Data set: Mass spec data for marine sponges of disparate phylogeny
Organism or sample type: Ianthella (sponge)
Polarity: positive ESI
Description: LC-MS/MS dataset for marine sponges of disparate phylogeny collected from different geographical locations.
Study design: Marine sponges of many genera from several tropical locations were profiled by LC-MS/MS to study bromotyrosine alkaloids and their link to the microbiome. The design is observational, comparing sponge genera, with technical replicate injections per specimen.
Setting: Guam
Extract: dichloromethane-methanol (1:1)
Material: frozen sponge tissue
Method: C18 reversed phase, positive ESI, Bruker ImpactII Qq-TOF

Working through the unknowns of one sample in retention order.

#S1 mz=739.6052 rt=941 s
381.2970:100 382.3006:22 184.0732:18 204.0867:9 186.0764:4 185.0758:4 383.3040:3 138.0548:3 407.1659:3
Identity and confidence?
A weak lead: MG 18:0, C21H42O4, [2M+Na]+. This ion alone may not settle the call.
Peak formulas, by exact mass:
  184.0732: C9H12O4+•
  381.2970: C21H42NaO4+

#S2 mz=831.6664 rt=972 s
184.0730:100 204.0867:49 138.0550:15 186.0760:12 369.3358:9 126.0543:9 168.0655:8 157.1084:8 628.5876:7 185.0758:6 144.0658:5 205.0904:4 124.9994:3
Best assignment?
Low-mass fragments fit 168.0655 C8H10NO3+, 157.1084 C6H13N4O+, 138.0550 C7H8NO2+.

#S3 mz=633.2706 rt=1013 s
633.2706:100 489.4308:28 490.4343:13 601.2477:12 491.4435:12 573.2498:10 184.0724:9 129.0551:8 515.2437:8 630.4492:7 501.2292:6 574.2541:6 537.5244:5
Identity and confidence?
Losses from the precursor: C2H4O2 to 573.2498, C5H8O4 to 501.2292. Low-mass fragments fit 129.0551 C6H9O3+.

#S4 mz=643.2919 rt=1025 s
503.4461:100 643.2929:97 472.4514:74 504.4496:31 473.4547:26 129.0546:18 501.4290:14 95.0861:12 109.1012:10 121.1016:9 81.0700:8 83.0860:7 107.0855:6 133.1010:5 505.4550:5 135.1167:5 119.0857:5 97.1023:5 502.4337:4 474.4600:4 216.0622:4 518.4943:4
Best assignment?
Low-mass fragments fit 133.1010 C10H13+, 129.0546 C6H9O3+, 121.1016 C9H13+, 109.1012 C8H13+, 107.0855 C8H11+, 95.0861 C7H11+, 83.0860 C6H11+, 81.0700 C6H9+.

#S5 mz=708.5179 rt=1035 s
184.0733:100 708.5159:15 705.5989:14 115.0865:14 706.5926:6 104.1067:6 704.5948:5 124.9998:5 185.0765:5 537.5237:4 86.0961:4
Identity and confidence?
Tentative composition C37H75NO9P+.
Peak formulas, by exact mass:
  104.1067: C5H14NO+
  124.9998: C2H6O4P+
  184.0733: C5H15NO4P+
  537.5237: C35H69O3+
  708.5159: C37H75NO9P+ (precursor)
Possible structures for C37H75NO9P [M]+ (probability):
  0.09 CCCCCCCCCCCCCCCC(=O)OCC(COP(=O)(O)OCC[N+](C)(C)C)OC(=O)CCCCCCCCCCCOC
  0.91 none of these

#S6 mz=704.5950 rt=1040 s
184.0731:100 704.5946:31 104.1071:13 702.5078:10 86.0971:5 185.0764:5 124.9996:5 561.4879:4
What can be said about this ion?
Low-mass fragments fit 104.1071 C5H14NO+, 86.0971 C5H12N+.

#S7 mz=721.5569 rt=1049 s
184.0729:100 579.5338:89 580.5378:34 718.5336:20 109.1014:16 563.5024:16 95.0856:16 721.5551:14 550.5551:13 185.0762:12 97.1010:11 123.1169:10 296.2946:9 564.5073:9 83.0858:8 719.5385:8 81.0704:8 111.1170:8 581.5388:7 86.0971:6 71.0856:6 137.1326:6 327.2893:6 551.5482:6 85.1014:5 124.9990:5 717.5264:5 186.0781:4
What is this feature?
Tentative composition C39H79NO8P+. The selected precursor is its M+1 isotope peak.

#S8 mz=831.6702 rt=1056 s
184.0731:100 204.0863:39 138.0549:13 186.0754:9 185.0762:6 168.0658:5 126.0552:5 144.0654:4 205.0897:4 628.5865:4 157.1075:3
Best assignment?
Low-mass fragments fit 168.0658 C8H10NO3+, 138.0549 C7H8NO2+, 126.0552 C6H8NO2+.

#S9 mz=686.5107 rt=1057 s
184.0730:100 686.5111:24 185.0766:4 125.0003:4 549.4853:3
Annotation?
A weak lead: PC 30:1, C38H74NO8P, [M+H-H2O]+. This ion alone may not settle the call.
Peak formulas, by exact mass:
  184.0730: C5H15NO4P+
  686.5111: C38H73NO7P+ (precursor)

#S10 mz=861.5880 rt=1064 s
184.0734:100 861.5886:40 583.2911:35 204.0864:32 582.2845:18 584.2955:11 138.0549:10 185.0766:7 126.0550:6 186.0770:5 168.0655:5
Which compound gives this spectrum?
Low-mass fragments fit 168.0655 C8H10NO3+, 138.0549 C7H8NO2+, 126.0550 C6H8NO2+.

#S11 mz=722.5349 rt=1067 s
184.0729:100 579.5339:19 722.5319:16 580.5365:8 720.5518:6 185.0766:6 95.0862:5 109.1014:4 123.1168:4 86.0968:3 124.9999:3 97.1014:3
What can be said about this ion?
A weak lead: PS O-32:0, C38H76NO9P, [M+H]+. This scan alone may not settle the call.
Peak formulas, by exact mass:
  95.0862: C7H11+
  184.0729: C5H15NO4P+
  579.5339: C37H71O4+
  722.5319: C38H77NO9P+ (precursor)

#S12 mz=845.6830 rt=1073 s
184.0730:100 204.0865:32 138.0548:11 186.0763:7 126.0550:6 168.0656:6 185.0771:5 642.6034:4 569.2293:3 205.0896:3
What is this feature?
Low-mass fragments fit 168.0656 C8H10NO3+, 138.0548 C7H8NO2+, 126.0550 C6H8NO2+.

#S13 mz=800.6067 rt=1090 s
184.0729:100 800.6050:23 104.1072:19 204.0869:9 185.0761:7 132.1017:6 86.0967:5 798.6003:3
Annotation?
Low-mass fragments fit 132.1017 C6H14NO2+, 104.1072 C5H14NO+.

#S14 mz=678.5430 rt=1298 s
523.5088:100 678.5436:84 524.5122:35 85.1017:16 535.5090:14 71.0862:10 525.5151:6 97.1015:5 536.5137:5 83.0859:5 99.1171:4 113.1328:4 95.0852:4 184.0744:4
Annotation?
Low-mass fragments fit 97.1015 C7H13+, 85.1017 C6H13+, 71.0862 C5H11+.

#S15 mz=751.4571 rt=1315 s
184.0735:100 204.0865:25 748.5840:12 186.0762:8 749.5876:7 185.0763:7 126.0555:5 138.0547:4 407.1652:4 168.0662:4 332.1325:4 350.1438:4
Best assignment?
Formula candidates: C40H69N2O7P2+ (83% of fragment height).
